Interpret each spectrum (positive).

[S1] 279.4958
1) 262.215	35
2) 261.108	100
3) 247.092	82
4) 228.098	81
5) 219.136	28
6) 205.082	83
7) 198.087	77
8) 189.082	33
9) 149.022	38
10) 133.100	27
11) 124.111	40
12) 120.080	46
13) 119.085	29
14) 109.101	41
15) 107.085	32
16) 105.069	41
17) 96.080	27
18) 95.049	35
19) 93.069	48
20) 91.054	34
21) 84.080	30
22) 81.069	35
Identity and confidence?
No annotation. Retention time: 4.5 min.

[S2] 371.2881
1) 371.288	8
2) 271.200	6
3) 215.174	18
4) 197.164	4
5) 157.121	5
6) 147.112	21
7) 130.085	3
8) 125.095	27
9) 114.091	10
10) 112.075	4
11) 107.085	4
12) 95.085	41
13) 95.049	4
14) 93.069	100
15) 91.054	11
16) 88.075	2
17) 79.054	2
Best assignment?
Ion C20H39N2O4+, likely [M+H]+ of C20H38N2O4; structure open. Retention time: 4.5 min.
Peak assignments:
91.054 C7H7+
93.069 C7H9+
95.085 C7H11+
114.091 C6H12NO+
125.095 C8H13O+
147.112 C6H15N2O2+
157.121 C9H17O2+
197.164 C11H21N2O+ loss of C9H18O3
215.174 C11H23N2O2+ loss of C9H16O2
271.200 C14H27N2O3+ loss of C6H12O
371.288 precursor

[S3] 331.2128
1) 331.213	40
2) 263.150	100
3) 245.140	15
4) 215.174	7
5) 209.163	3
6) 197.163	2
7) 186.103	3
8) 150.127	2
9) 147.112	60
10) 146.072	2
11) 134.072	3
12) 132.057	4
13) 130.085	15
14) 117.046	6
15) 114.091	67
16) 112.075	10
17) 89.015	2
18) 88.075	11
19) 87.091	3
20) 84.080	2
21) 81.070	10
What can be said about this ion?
Precursor loses C5H8 to 263.150. By mass alone: 147.112 C6H15N2O2+, 130.085 C6H12NO2+, 114.091 C6H12NO+, 112.075 C6H10NO+, 88.075 C4H10NO+, 81.070 C6H9+. Retention time: 4.7 min.

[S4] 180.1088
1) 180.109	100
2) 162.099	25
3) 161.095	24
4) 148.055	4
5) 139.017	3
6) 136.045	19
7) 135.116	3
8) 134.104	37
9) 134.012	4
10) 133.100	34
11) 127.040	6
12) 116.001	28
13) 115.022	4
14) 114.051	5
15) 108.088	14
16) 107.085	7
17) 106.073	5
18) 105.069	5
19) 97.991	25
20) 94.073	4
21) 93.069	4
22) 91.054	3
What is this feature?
Ion formula C11H15O2+; adduct and structure open. The selected precursor is its M+1 isotope peak. Retention time: 4.7 min.

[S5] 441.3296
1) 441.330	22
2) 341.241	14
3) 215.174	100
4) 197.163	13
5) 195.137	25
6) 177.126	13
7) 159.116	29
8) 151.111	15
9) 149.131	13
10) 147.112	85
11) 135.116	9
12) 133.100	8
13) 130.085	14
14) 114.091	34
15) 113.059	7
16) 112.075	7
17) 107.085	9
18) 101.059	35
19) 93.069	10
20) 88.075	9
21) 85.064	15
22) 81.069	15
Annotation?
Candidate ion formulas, none certain: C24H45N2O5+, score 0.82. Assuming C24H45N2O5+: main product ions: 341.241 C18H33N2O4+, 215.174 C11H23N2O2+, 197.163 C11H21N2O+, 195.137 C12H19O2+, 177.126 C12H17O+, 159.116 C12H15+, 151.111 C10H15O+, 149.131 C11H17+, 147.112 C6H15N2O2+, 135.116 C10H15+, 133.100 C10H13+, 130.085 C6H12NO2+, 114.091 C6H12NO+, 113.059 C6H9O2+, 112.075 C6H10NO+, 107.085 C8H11+, 101.059 C5H9O2+, 93.069 C7H9+, 88.075 C4H10NO+, 85.064 C5H9O+, 81.069 C6H9+. Retention time: 4.7 min.

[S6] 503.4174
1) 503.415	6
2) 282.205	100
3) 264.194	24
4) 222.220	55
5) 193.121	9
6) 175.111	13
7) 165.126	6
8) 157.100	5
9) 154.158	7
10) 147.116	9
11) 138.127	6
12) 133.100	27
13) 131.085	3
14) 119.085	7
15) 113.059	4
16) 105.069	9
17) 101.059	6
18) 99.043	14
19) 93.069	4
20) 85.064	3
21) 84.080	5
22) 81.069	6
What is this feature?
Candidate ion formulas, none certain: C31H55N2O3+, score 0.85. If right, neutral C31H54N2O3, [M+H]+. Assuming C31H55N2O3+: assigned ions: 282.205 C16H28NO3+, 264.194 C16H26NO2+, 222.220 C15H28N+, 193.121 C12H17O2+, 175.111 C12H15O+, 165.126 C11H17O+, 157.100 C12H13+, 154.158 C10H20N+, 147.116 C11H15+, 138.127 C9H16N+, 133.100 C10H13+, 119.085 C9H11+, 105.069 C8H9+, 101.059 C5H9O2+, 99.043 C5H7O2+, 93.069 C7H9+, 84.080 C5H10N+, 81.069 C6H9+. Retention time: 4.8 min.

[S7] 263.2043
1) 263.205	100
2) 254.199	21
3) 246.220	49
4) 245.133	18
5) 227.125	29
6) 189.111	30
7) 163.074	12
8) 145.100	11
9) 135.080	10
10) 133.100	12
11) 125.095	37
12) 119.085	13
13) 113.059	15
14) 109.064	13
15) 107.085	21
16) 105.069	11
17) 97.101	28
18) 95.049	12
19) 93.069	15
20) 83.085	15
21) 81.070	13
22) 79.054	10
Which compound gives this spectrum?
No confident match or formula. Retention time: 4.8 min.

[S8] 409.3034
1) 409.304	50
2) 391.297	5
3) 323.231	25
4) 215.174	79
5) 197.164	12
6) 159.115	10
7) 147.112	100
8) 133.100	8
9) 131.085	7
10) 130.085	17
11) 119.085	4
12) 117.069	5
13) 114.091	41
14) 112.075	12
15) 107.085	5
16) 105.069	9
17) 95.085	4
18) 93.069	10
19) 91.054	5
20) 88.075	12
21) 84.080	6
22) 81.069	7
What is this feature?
Ion C23H41N2O4+, likely [M+H]+ of C23H40N2O4; structure open. Retention time: 4.9 min.
Peak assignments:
81.069 C6H9+
84.080 C5H10N+
88.075 C4H10NO+
91.054 C7H7+
93.069 C7H9+
105.069 C8H9+
107.085 C8H11+
112.075 C6H10NO+
114.091 C6H12NO+
117.069 C9H9+
130.085 C6H12NO2+
131.085 C10H11+
133.100 C10H13+
147.112 C6H15N2O2+
159.115 C12H15+
197.164 C11H21N2O+
215.174 C11H23N2O2+ loss of C12H18O2
323.231 C18H31N2O3+ loss of C5H10O
409.304 precursor

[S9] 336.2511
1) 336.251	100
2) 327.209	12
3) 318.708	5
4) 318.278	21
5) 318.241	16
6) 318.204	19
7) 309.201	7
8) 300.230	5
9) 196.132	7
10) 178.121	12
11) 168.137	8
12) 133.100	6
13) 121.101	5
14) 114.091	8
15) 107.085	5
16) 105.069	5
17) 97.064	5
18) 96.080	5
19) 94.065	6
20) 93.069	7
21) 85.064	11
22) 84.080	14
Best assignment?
Best ion formula, uncertain: C20H34NO3+. Retention time: 4.9 min.
Peak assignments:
84.080 C5H10N+
85.064 C5H9O+
93.069 C7H9+
94.065 C6H8N+
96.080 C6H10N+
97.064 C6H9O+
105.069 C8H9+
107.085 C8H11+
114.091 C6H12NO+
121.101 C9H13+
133.100 C10H13+
168.137 C10H18NO+ loss of C10H16O2
178.121 C11H16NO+ loss of C9H18O2
196.132 C11H18NO2+ loss of C9H16O
300.230 C20H30NO+ loss of 2 H2O
318.241 C20H32NO2+ loss of H2O
336.251 precursor

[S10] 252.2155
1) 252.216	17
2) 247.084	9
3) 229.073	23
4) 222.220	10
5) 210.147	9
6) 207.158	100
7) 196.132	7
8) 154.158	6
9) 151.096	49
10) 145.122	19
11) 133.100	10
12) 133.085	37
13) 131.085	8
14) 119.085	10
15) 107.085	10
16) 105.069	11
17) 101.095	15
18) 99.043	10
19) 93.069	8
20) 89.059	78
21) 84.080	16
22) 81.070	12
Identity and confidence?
Ion C12H30NO4+, likely [M+NH4]+ of C12H26O4; structure open. Class: Organooxygen compounds. A better scan would help confirm this. Retention time: 5.0 min.
Peak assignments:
81.070 C6H9+ loss of C6H21NO4
89.059 C4H9O2+ loss of C8H21NO2
93.069 C7H9+ loss of C5H21NO4
99.043 C5H7O2+ loss of C7H23NO2
101.095 C6H13O+ loss of C6H17NO3
105.069 C8H9+ loss of C4H21NO4
107.085 C8H11+ loss of C4H19NO4
119.085 C9H11+ loss of C3H19NO4
133.085 C6H13O3+ loss of C6H17NO
133.100 C10H13+ loss of C2H17NO4
151.096 C6H15O4+ loss of C6H15N
154.158 C10H20N+ loss of C2H10O4
207.158 C10H23O4+ loss of C2H7N
252.216 precursor

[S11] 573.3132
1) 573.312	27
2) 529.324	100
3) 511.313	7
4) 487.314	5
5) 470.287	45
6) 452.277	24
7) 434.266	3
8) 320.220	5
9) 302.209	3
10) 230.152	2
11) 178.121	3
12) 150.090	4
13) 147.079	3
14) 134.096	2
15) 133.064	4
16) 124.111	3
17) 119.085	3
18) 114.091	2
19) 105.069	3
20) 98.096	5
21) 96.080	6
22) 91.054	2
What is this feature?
Best ion formula, uncertain: C31H45N2O8+. Retention time: 5.1 min.
Peak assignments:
96.080 C6H10N+
98.096 C6H12N+
133.064 C9H9O+
150.090 C9H12NO+
320.220 C19H30NO3+
452.277 C28H38NO4+ loss of C3H7NO4
470.287 C28H40NO5+ loss of C3H5NO3
487.314 C28H43N2O5+ loss of C3H2O3
511.313 C30H43N2O5+ loss of CH2O3
529.324 C30H45N2O6+ loss of CO2
573.312 precursor

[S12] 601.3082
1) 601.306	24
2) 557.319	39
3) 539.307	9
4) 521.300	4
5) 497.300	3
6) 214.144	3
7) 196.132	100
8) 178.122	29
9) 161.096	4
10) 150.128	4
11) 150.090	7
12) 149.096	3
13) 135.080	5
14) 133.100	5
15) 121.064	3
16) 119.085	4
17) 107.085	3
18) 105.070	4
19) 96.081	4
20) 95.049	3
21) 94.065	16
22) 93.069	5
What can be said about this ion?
Precursor loses CO2 to 557.319. By mass alone: 150.090 C9H12NO+, 133.100 C10H13+, 94.065 C6H8N+, 93.069 C7H9+. Retention time: 5.1 min.

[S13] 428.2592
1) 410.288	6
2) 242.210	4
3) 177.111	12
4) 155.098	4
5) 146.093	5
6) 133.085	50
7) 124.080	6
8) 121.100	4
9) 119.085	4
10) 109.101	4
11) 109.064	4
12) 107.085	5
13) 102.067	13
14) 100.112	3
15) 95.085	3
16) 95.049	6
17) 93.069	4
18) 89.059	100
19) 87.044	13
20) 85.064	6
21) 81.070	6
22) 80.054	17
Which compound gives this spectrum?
By mass alone: 133.085 C6H13O3+, 95.049 C6H7O+, 89.059 C4H9O2+, 87.044 C4H7O2+, 85.064 C5H9O+, 81.070 C6H9+. Possible markers: 133.085 (polyethylene glycol unit), 89.059 (polyethylene glycol unit). Candidate ion formulas, none certain: C20H39NNaO7+, score 0.13. Retention time: 5.1 min.

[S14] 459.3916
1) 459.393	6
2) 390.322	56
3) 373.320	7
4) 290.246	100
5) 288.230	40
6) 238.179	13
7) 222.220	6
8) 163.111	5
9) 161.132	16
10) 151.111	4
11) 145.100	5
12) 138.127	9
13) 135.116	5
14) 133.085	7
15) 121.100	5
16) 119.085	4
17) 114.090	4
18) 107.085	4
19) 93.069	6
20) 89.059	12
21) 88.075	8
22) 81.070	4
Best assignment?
Candidate ion formulas, none certain: C29H51N2O2+, score 0.78. If right, neutral C29H50N2O2, [M+H]+. Assuming C29H51N2O2+: fragments: 373.320 C24H41N2O+, 290.246 C19H32NO+, 288.230 C19H30NO+, 238.179 C14H24NO2+, 222.220 C15H28N+, 163.111 C11H15O+, 161.132 C12H17+, 145.100 C11H13+, 138.127 C9H16N+, 135.116 C10H15+, 121.100 C9H13+, 93.069 C7H9+, 88.075 C4H10NO+, 81.070 C6H9+. Retention time: 5.2 min.

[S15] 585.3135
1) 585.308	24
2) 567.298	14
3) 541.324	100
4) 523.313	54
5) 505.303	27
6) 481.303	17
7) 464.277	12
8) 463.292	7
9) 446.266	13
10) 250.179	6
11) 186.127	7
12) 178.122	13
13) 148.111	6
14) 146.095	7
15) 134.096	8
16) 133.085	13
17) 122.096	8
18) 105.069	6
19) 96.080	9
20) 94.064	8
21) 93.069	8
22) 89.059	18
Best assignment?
Precursor loses CO2 to 541.324. By mass alone: 148.111 C10H14N+, 146.095 C10H12N+, 134.096 C9H12N+, 133.085 C6H13O3+, 122.096 C8H12N+, 105.069 C8H9+, 96.080 C6H10N+, 94.064 C6H8N+, 93.069 C7H9+, 89.059 C4H9O2+. Possible markers: 89.059 (polyethylene glycol unit). Candidate ion formulas, none certain: C32H45N2O8+, score 0.42. Retention time: 5.2 min.

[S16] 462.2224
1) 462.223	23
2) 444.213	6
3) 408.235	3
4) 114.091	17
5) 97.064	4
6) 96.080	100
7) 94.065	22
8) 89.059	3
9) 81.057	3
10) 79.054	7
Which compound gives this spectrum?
By mass alone: 114.091 C6H12NO+, 96.080 C6H10N+, 94.065 C6H8N+, 79.054 C6H7+. Retention time: 5.2 min.

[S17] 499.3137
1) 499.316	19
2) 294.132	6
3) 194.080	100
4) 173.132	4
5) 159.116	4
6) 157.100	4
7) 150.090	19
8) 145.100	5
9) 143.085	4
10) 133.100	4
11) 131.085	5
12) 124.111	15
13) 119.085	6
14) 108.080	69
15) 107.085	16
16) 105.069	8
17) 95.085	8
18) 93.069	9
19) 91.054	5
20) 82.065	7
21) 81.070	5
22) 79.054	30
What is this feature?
Best ion formula, uncertain: C29H43N2O5+. Retention time: 5.2 min.
Peak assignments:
79.054 C6H7+
81.070 C6H9+
82.065 C5H8N+
91.054 C7H7+
93.069 C7H9+
95.085 C7H11+
105.069 C8H9+
107.085 C8H11+
108.080 C7H10N+
119.085 C9H11+
124.111 C8H14N+
131.085 C10H11+
143.085 C11H11+
145.100 C11H13+
150.090 C9H12NO+
194.080 C10H12NO3+
294.132 C15H20NO5+
499.316 precursor

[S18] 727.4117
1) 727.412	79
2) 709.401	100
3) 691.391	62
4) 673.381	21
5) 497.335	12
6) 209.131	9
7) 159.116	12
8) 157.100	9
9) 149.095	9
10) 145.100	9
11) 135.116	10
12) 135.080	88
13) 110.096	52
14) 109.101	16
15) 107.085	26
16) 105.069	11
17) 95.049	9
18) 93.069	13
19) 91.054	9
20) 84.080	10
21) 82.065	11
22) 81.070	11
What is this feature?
Precursor loses H2O to 709.401, 2 H2O to 691.391, 3 H2O to 673.381. Candidate ion formulas, none certain: C40H59N2O10+, score 0.69. If right, neutral C40H58N2O10, [M+H]+. Assuming C40H59N2O10+: fragments: 709.401 C40H57N2O9+, 691.391 C40H55N2O8+, 673.381 C40H53N2O7+, 497.335 C30H45N2O4+, 209.131 C16H17+, 159.116 C12H15+, 157.100 C12H13+, 149.095 C10H13O+, 145.100 C11H13+, 135.116 C10H15+, 135.080 C9H11O+, 110.096 C7H12N+, 109.101 C8H13+, 107.085 C8H11+, 105.069 C8H9+, 95.049 C6H7O+, 93.069 C7H9+, 91.054 C7H7+, 84.080 C5H10N+, 82.065 C5H8N+, 81.070 C6H9+. Retention time: 5.2 min.

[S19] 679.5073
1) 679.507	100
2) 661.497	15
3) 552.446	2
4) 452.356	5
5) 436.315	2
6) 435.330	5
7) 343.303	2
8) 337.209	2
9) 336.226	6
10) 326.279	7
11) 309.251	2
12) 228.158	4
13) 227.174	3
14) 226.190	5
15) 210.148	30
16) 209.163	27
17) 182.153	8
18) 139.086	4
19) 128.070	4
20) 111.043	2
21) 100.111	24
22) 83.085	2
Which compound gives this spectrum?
Tentatively O=C1CCCCC(=O)NCCCCCCNC(=O)CCCCC(=O)NCCCCCCNC(=O)CCCCC(=O)NCCCCCCN1 or a related isomer (C36H66N6O6, [M+H]+). Retention time: 5.2 min.
Candidates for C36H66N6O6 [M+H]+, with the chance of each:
O=C1CCCCC(=O)NCCCCCCNC(=O)CCCCC(=O)NCCCCCCNC(=O)CCCCC(=O)NCCCCCCN1, p=35%
none of these, p=65%
Peak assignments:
83.085 C6H11+
100.111 C6H14N+
111.043 C6H7O2+
128.070 C6H10NO2+
139.086 C7H11N2O+
182.153 C11H20NO+
209.163 C12H21N2O+
210.148 C12H20NO2+
226.190 C12H24N3O+
227.174 C12H23N2O2+
228.158 C12H22NO3+
309.251 C18H33N2O2+
326.279 C18H36N3O2+
336.226 C18H30N3O3+
337.209 C18H29N2O4+
343.303 C18H39N4O2+
435.330 C24H43N4O3+
436.315 C24H42N3O4+
452.356 C24H46N5O3+
661.497 C36H65N6O5+ loss of H2O
679.507 precursor

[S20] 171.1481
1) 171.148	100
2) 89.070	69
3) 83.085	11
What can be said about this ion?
Ion C9H19N2O+, likely [M+H]+ of C9H18N2O; structure open. Retention time: 5.2 min.
Candidates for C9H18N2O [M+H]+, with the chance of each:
2-amino-N-cyclohexylpropanamide, CC(N)C(=O)NC1CCCCC1, p=8%
2-(methylamino)-N-(1-methylcyclopentyl)acetamide, CNCC(=O)NC1(C)CCCC1, p=4%
1-Cyclohexyl-3-ethylurea, CCNC(=O)NC1CCCCC1, p=4%
none of these, p=84%
Peak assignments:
83.085 C6H11+ loss of C3H8N2O
89.070 C3H9N2O+ loss of C6H10
171.148 precursor

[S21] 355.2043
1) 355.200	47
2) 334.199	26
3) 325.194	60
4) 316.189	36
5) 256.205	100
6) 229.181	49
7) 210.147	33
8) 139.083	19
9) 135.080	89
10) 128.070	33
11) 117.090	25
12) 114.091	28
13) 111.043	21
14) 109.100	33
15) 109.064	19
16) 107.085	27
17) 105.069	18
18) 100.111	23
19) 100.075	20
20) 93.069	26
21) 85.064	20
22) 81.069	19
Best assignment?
Precursor loses CH2O to 325.194. By mass alone: 135.080 C9H11O+, 128.070 C6H10NO2+, 117.090 C6H13O2+, 114.091 C6H12NO+, 111.043 C6H7O2+, 109.100 C8H13+, 109.064 C7H9O+, 107.085 C8H11+, 105.069 C8H9+, 100.111 C6H14N+, 100.075 C5H10NO+, 93.069 C7H9+, 85.064 C5H9O+, 81.069 C6H9+. Retention time: 5.3 min.

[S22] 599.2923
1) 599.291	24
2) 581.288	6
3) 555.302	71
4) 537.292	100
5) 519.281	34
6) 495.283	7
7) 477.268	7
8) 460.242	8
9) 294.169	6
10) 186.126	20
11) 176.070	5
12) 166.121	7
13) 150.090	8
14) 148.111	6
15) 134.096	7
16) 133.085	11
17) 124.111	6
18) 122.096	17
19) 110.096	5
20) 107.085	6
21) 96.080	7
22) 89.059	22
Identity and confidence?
Ion C32H43N2O9+, likely [M+H]+ of C32H42N2O9; structure open. Retention time: 5.3 min.
Peak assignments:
96.080 C6H10N+
107.085 C8H11+
110.096 C7H12N+
122.096 C8H12N+
124.111 C8H14N+
134.096 C9H12N+
148.111 C10H14N+
150.090 C9H12NO+
166.121 C10H16NO+
176.070 C10H10NO2+
186.126 C13H16N+
294.169 C16H24NO4+
495.283 C29H39N2O5+ loss of C3H4O4
519.281 C31H39N2O5+ loss of CH4O4
537.292 C31H41N2O6+ loss of CH2O3
555.302 C31H43N2O7+ loss of CO2
599.291 precursor

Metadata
Source given for the study: environmental samples
MS platform: Q Exactive
Preparation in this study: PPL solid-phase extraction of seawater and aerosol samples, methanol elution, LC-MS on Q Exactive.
This injection: extract: PPL solid-phase extraction, methanol elution; time: bloom 1
Dataset: IIN - MART2018 Sea Spray Aerosol
Accession: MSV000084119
